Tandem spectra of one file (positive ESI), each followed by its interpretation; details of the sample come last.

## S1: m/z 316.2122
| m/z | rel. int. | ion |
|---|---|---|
| 216.123 | 100 | C10H18NO4+ |
| 316.211 | 91 | precursor |
| 159.065 | 26 | C7H11O4+ |
| 176.091 | 21 | C7H14NO4+ |
| 102.091 | 6 | C5H12NO+ |
| 84.081 | 5 | C5H10N+ |
| 99.044 | 5 | C5H7O2+ |
| 115.039 | 5 | C5H7O3+ |
| 85.065 | 5 | C5H9O+ |
Assignment: Tentatively COC(=O)CCC(=O)OCCN1C(C)(C)CC(O)CC1(C)C (C16H29NO5, [M+H]+). Confidence 0.65. Elutes at 1.1 min.
Candidates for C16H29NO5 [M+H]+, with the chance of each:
  65% COC(=O)CCC(=O)OCCN1C(C)(C)CC(O)CC1(C)C
  6% C=C(CC(=O)OC)OOCCN1C(C)(C)CC(O)CC1(C)C
  3% COC(=O)CCC(=O)OCCN1C(C)(C)CCC(O)C1(C)C
  26% not listed

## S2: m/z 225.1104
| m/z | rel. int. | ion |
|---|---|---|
| 225.109 | 100 | precursor |
| 207.065 | 11 |  |
| 207.100 | 10 | C10H16NaO3+ |
| 193.049 | 8 |  |
| 109.064 | 7 | C7H9O+ |
| 137.059 | 6 | C8H9O2+ |
| 165.055 | 6 |  |
| 180.042 | 6 |  |
| 207.138 | 5 |  |
| 99.044 | 5 | C5H7O2+ |
| 95.049 | 4 | C6H7O+ |
| 123.080 | 4 |  |
| 147.044 | 4 |  |
| 165.090 | 4 | C10H13O2+ |
| 91.054 | 3 | C7H7+ |
| 139.075 | 3 | C8H11O2+ |
| 107.049 | 3 | C7H7O+ |
| 95.085 | 3 | C7H11+ |
| 111.080 | 3 | C7H11O+ |
| 195.065 | 3 |  |
| 179.070 | 3 |  |
| 133.028 | 3 |  |
| 135.080 | 3 |  |
| 81.070 | 2 | C6H9+ |
| 97.065 | 2 | C6H9O+ |
| 149.096 | 2 | C10H13O+ |
| 105.070 | 2 | C8H9+ |
| 137.096 | 2 | C9H13O+ |
| 121.065 | 2 | C8H9O+ |
| 119.085 | 2 | C9H11+ |
| 107.086 | 2 | C8H11+ |
| 119.049 | 2 | C8H7O+ |
| 151.075 | 2 | C9H11O2+ |
| 167.070 | 2 |  |
| 125.060 | 2 | C7H9O2+ |
| 179.106 | 2 |  |
Assignment: Ion formula probably C10H18NaO4+. This scan alone may not settle the call. Confidence 0.57. Elutes at 1.1 min.

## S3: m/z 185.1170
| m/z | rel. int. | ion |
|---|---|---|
| 153.055 | 100 |  |
| 125.059 | 57 | C7H9O2+ |
| 125.096 | 31 |  |
| 111.080 | 31 | C7H11O+ |
| 154.062 | 31 |  |
| 185.116 | 19 | precursor |
| 139.075 | 18 | C8H11O2+ |
| 167.106 | 17 | C10H15O2+ |
| 97.065 | 16 | C6H9O+ |
| 93.070 | 14 | C7H9+ |
| 109.065 | 14 | C7H9O+ |
| 121.065 | 13 | C8H9O+ |
| 167.070 | 13 |  |
| 95.085 | 13 | C7H11+ |
| 139.112 | 12 | C9H15O+ |
| 83.049 | 12 | C5H7O+ |
| 101.059 | 11 | C5H9O2+ |
| 111.044 | 11 | C6H7O2+ |
| 107.085 | 9 | C8H11+ |
| 79.054 | 8 | C6H7+ |
| 139.039 | 8 |  |
| 155.107 | 7 | C9H15O2+ |
| 121.101 | 7 |  |
| 149.096 | 6 | C10H13O+ |
| 95.049 | 6 | C6H7O+ |
| 85.065 | 5 | C5H9O+ |
Assignment: C10H17O3+; most likely C10H16O3 as [M+H]+. No structure assigned. Confidence 0.83. Elutes at 1.2 min.

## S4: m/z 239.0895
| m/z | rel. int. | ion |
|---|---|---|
| 239.088 | 100 | precursor |
| 221.079 | 15 |  |
| 221.117 | 12 |  |
| 179.070 | 10 | C10H11O3+ |
| 123.080 | 9 |  |
| 193.086 | 9 |  |
| 99.044 | 9 | C5H7O2+ |
| 95.049 | 7 | C6H7O+ |
| 111.081 | 7 | C7H11O+ |
| 175.075 | 6 |  |
| 151.075 | 6 | C9H11O2+ |
| 179.106 | 6 |  |
| 119.085 | 6 | C9H11+ |
| 139.075 | 6 | C8H11O2+ |
| 151.111 | 6 |  |
| 161.096 | 5 |  |
| 109.065 | 5 | C7H9O+ |
| 193.122 | 5 |  |
| 123.043 | 5 | C7H7O2+ |
| 135.080 | 5 |  |
| 165.092 | 4 | C10H13O2+ |
| 105.070 | 4 | C8H9+ |
| 147.081 | 4 | C10H11O+ |
| 89.059 | 4 | C4H9O2+ |
| 93.070 | 4 | C7H9+ |
| 155.070 | 4 | C8H11O3+ |
| 135.044 | 4 | C8H7O2+ |
| 85.029 | 4 | C4H5O2+ |
| 207.066 | 4 |  |
| 83.049 | 4 | C5H7O+ |
| 153.091 | 4 | C9H13O2+ |
| 161.060 | 4 | C10H9O2+ |
| 175.111 | 4 |  |
| 95.086 | 3 | C7H11+ |
| 109.101 | 3 | C8H13+ |
Assignment: C10H16NaO5+; most likely C10H16O5 as [M+Na]+. No structure assigned. This scan alone may not settle the call. Confidence 0.82. Elutes at 1.2 min.

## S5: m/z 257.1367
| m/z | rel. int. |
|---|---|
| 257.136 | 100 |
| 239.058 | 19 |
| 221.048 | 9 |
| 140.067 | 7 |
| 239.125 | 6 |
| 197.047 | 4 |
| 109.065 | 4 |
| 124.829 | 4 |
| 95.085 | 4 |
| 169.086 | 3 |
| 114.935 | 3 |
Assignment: Ion formula probably C11H22NaO5+. This scan alone may not settle the call. Elutes at 1.5 min.

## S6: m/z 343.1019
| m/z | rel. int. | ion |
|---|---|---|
| 181.049 | 100 | C9H9O4+ |
| 81.034 | 13 | C5H5O+ |
| 325.091 | 11 | C15H17O8+ |
| 140.047 | 8 |  |
| 109.028 | 7 | C6H5O2+ |
| 155.070 | 7 | C8H11O3+ |
| 85.028 | 5 | C4H5O2+ |
Assignment: Tentatively COc1cc(C(=O)OCC2OC(O)C(O)C(O)C2O)cc(OC)c1O or a related isomer (C15H20O10, [M+H-H2O]+). Class: Tannins. Confidence 0.59. Elutes at 1.6 min.
Candidates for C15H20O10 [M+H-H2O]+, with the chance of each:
  59% COc1cc(C(=O)OCC2OC(O)C(O)C(O)C2O)cc(OC)c1O
  5% Benzoic acid + 1O, 2MeO, O-Hex, COc1cc(C(=O)OC2OC(CO)C(O)C(O)C2O)cc(OC)c1O
  36% not listed

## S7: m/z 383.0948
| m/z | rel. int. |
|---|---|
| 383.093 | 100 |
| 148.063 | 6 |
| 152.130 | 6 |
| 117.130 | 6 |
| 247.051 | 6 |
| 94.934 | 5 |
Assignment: Ion formula probably C15H20NaO10+. This scan alone may not settle the call. Elutes at 1.6 min.

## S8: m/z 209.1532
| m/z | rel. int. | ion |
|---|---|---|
| 151.112 | 100 | C10H15O+ |
| 123.080 | 81 |  |
| 209.153 | 48 | precursor |
| 99.044 | 40 | C5H7O2+ |
| 133.101 | 37 | C10H13+ |
| 177.054 | 35 |  |
| 107.085 | 34 | C8H11+ |
| 149.096 | 31 | C10H13O+ |
| 149.060 | 27 |  |
| 109.065 | 27 | C7H9O+ |
| 121.065 | 25 | C8H9O+ |
| 191.143 | 24 | C13H19O+ |
| 135.080 | 22 |  |
| 93.070 | 22 | C7H9+ |
| 191.106 | 21 |  |
| 121.101 | 20 |  |
| 173.133 | 19 | C13H17+ |
| 163.075 | 19 |  |
| 109.101 | 18 | C8H13+ |
| 105.070 | 17 | C8H9+ |
| 119.085 | 17 | C9H11+ |
| 95.086 | 17 | C7H11+ |
| 149.132 | 17 | C11H17+ |
| 163.112 | 16 | C11H15O+ |
| 95.049 | 16 | C6H7O+ |
| 131.086 | 16 | C10H11+ |
| 81.070 | 15 | C6H9+ |
| 85.065 | 15 | C5H9O+ |
| 191.070 | 15 |  |
| 151.076 | 15 | C9H11O2+ |
| 145.101 | 15 | C11H13+ |
| 131.049 | 14 |  |
| 91.054 | 13 | C7H7+ |
| 111.080 | 13 | C7H11O+ |
| 97.028 | 12 | C5H5O2+ |
| 125.060 | 11 | C7H9O2+ |
Assignment: C13H21O2+; most likely C13H20O2 as [M+H]+. No structure assigned. Confidence 0.85. Elutes at 1.8 min.

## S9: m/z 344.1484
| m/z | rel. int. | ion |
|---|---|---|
| 211.075 | 100 | C14H11O2+ |
| 344.148 | 46 | precursor |
| 285.112 | 26 | C17H17O4+ |
| 263.106 | 12 | C18H15O2+ |
| 225.090 | 8 | C15H13O2+ |
| 245.096 | 7 | C18H13O+ |
| 273.090 | 5 |  |
| 270.112 | 5 | C16H16NO3+ |
| 249.090 | 5 | C17H13O2+ |
| 291.101 | 4 | C19H15O3+ |
Assignment: Ion formula probably C19H22NO5+. Confidence 0.84. Elutes at 1.8 min.

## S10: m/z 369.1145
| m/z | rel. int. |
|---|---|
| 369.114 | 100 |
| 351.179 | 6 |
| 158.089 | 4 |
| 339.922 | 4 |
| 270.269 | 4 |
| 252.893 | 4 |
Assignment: Ion formula probably C15H22NaO9+. This scan alone may not settle the call. Elutes at 1.9 min.

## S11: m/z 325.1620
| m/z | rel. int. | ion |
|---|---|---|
| 325.161 | 100 | precursor |
| 307.152 | 12 | C15H24NaO5+ |
| 181.049 | 3 |  |
| 289.143 | 2 |  |
| 133.967 | 2 |  |
| 135.080 | 2 |  |
| 274.266 | 2 |  |
| 279.208 | 2 |  |
Assignment: C15H26NaO6+; most likely C15H26O6 as [M+Na]+. No structure assigned. This scan alone may not settle the call. Confidence 0.72. Elutes at 1.9 min.
Candidates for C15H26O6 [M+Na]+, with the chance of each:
  36% CC(=O)CC1OCC(CC2OC2C(C)C(C)O)C(O)C1O
  64% not listed

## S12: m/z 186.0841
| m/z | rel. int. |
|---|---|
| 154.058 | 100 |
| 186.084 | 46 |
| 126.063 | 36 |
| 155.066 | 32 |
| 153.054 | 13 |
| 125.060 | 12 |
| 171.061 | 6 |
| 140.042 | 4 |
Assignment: Composition C9H13O4+; not identified further. What was isolated is the M+1 isotope of that ion. Elutes at 1.9 min.

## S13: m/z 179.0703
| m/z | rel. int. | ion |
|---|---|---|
| 147.044 | 100 | C9H7O2+ |
| 119.049 | 41 | C8H7O+ |
| 133.101 | 35 |  |
| 179.070 | 29 | precursor |
| 119.085 | 19 |  |
| 105.070 | 14 | C8H9+ |
| 161.096 | 14 |  |
| 151.112 | 13 |  |
| 161.079 | 13 |  |
| 91.054 | 11 | C7H7+ |
| 137.096 | 11 |  |
| 161.060 | 10 | C10H9O2+ |
| 151.075 | 9 | C9H11O2+ |
| 133.065 | 8 | C9H9O+ |
| 121.064 | 7 | C8H9O+ |
| 109.064 | 6 | C7H9O+ |
| 137.059 | 6 | C8H9O2+ |
| 95.049 | 6 | C6H7O+ |
| 135.080 | 6 |  |
| 123.081 | 5 |  |
| 109.101 | 5 |  |
| 93.070 | 4 | C7H9+ |
Assignment: Tentatively Methyl 4-hydroxycinnamate, COC(=O)C=Cc1ccc(O)cc1 or a related isomer (C10H10O3, [M+H]+). Confidence 0.54. Elutes at 1.9 min.
Candidates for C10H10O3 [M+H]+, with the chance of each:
  34% Methyl 4-hydroxycinnamate, COC(=O)C=Cc1ccc(O)cc1
  7% Coniferyl aldehyde, COc1cc(C=CC=O)ccc1O
  59% not listed

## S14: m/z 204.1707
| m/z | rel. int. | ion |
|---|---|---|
| 112.087 | 100 | C5H10N3+ |
| 158.129 | 24 | C7H16N3O+ |
| 144.138 | 23 | C8H18NO+ |
| 99.080 | 6 | C6H11O+ |
Assignment: Ion formula probably C9H22N3O2+. Confidence 0.83. Elutes at 1.9 min.
Candidates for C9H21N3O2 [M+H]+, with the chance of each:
  42% 2-(4,4-diethoxybutyl)guanidine, CCOC(CCCN=C(N)N)OCC
  58% not listed

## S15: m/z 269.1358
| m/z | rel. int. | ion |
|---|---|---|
| 269.136 | 100 | precursor |
| 251.125 | 25 | C12H20NaO4+ |
| 125.059 | 6 | C7H9O2+ |
| 109.065 | 5 | C7H9O+ |
| 99.044 | 5 | C5H7O2+ |
| 251.088 | 4 |  |
| 233.117 | 3 |  |
| 209.117 | 3 | C12H17O3+ |
| 187.112 | 3 |  |
| 95.049 | 3 | C6H7O+ |
| 153.091 | 3 | C9H13O2+ |
| 123.080 | 2 |  |
| 131.086 | 2 | C10H11+ |
| 93.070 | 2 | C7H9+ |
| 165.188 | 2 |  |
Assignment: Ion formula probably C12H22NaO5+. Confidence 0.77. Elutes at 2.0 min.

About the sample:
Source given for the study: Homo sapiens
MS platform: Q Exactive
Preparation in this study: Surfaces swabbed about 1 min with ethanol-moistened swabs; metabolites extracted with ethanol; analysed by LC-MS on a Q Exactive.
Material: surface swab
Setting: house
Extract: ethanol
Data set: Homechem LCMS data
